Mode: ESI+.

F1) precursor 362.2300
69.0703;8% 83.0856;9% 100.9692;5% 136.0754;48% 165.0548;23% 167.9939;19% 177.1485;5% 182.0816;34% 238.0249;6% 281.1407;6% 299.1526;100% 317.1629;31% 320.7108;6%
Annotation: Small ions: 83.0856 C6H11+, 69.0703 C5H9+. Retention 6.6 min.

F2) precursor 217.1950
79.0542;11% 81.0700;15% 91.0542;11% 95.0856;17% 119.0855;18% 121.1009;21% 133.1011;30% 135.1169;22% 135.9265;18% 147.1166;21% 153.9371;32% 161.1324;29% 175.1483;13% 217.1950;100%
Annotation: The ion is C16H25+. Retention 6.6 min.
Fragment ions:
- 79.0542 C6H7+
- 81.0700 C6H9+
- 91.0542 C7H7+
- 95.0856 C7H11+
- 119.0855 C9H11+
- 121.1009 C9H13+
- 133.1011 C10H13+
- 135.1169 C10H15+
- 147.1166 C11H15+
- 161.1324 C12H17+
- 175.1483 C13H19+
- 217.1950 C16H25+ precursor

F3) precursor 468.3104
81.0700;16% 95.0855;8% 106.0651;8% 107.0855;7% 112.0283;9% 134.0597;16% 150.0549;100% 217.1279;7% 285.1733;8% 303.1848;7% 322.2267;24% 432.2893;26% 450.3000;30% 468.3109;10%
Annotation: Ion C29H42NO4+, likely [M+H]+ of C29H41NO4; structure open. Likely class: Prenol lipids. Retention 7.7 min.
Candidates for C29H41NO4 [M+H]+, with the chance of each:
- Xanthomonic acid, CC(=CCCC(C)=CCc1cc(C(=O)O)ccc1N)CCC=C(C)CCC=C(C)CCC(=O)O (48%)
- none of these (52%)
Fragment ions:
- 81.0700 C6H9+
- 95.0855 C7H11+
- 106.0651 C7H8N+
- 107.0855 C8H11+
- 134.0597 C8H8NO+
- 150.0549 C8H8NO2+
- 432.2893 C29H38NO2+
- 450.3000 C29H40NO3+
- 468.3109 C29H42NO4+ precursor

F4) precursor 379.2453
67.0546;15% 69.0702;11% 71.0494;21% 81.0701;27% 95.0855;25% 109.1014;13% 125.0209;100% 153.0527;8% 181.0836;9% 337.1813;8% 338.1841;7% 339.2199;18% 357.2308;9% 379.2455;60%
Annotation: Ion formula probably C20H36NaO5+. Retention 7.6 min.
Fragment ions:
- 67.0546 C5H7+
- 69.0702 C5H9+
- 71.0494 C4H7O+
- 81.0701 C6H9+
- 95.0855 C7H11+
- 109.1014 C8H13+
- 125.0209 C4H6NaO3+
- 153.0527 C6H10NaO3+
- 181.0836 C8H14NaO3+
- 379.2455 C20H36NaO5+ precursor

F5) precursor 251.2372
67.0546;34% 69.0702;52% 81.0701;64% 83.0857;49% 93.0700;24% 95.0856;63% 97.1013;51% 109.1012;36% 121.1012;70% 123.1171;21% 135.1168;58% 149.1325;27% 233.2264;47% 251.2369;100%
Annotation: Precursor loses H2O to 233.2264. Small ions: 149.1325 C11H17+, 135.1168 C10H15+, 123.1171 C9H15+, 121.1012 C9H13+, 109.1012 C8H13+, 97.1013 C7H13+, 95.0856 C7H11+, 93.0700 C7H9+, 83.0857 C6H11+, 81.0701 C6H9+, 69.0702 C5H9+, 67.0546 C5H7+. Retention 8.2 min.

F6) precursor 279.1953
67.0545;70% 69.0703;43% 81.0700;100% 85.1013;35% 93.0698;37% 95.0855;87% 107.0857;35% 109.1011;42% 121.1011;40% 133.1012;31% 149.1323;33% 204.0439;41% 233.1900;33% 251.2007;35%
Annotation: Precursor loses CO to 251.2007, CH2O2 to 233.1900. Small ions: 149.1323 C11H17+, 133.1012 C10H13+, 121.1011 C9H13+, 109.1011 C8H13+, 107.0857 C8H11+, 95.0855 C7H11+, 93.0698 C7H9+, 85.1013 C6H13+, 81.0700 C6H9+, 69.0703 C5H9+, 67.0545 C5H7+. Retention 6.7 min.

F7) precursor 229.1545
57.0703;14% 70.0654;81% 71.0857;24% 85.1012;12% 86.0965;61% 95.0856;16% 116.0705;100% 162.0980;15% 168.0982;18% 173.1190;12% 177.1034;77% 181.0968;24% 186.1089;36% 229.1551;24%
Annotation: Ion C11H21N2O3+, likely [M+H]+ of C11H20N2O3; structure open. Likely class: Carboxylic acids and derivatives. Retention 7.5 min.
Candidates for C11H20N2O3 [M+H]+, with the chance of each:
- Leucylproline, CC(C)CC(N)C(=O)N1CCCC1C(=O)O (14%)
- H-Ile-Pro-OH, CCC(C)C(N)C(=O)N1CCCC1C(=O)O (9%)
- none of these (77%)
Fragment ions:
- 57.0703 C4H9+
- 70.0654 C4H8N+
- 71.0857 C5H11+
- 85.1012 C6H13+
- 86.0965 C5H12N+
- 95.0856 C7H11+
- 116.0705 C5H10NO2+
- 181.0968 C9H13N2O2+
- 229.1551 C11H21N2O3+ precursor

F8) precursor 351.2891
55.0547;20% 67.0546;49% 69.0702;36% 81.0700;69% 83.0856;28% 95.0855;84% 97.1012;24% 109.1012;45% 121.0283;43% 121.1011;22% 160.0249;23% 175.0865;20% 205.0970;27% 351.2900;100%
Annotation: Small ions: 121.1011 C9H13+, 109.1012 C8H13+, 97.1012 C7H13+, 95.0855 C7H11+, 83.0856 C6H11+, 81.0700 C6H9+, 69.0702 C5H9+, 67.0546 C5H7+, 55.0547 C4H7+. Retention 7.4 min.

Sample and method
Source given for the study: food fermentation metagenome
MS platform: Q Exactive
Preparation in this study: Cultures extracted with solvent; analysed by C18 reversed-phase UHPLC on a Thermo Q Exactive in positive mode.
Method: C18 RP-UHPLC positive, Q Exactive
Title: cheese cultures - Jan 2018
Tags: cheese, bacteria, fungi, untargeted
Accession: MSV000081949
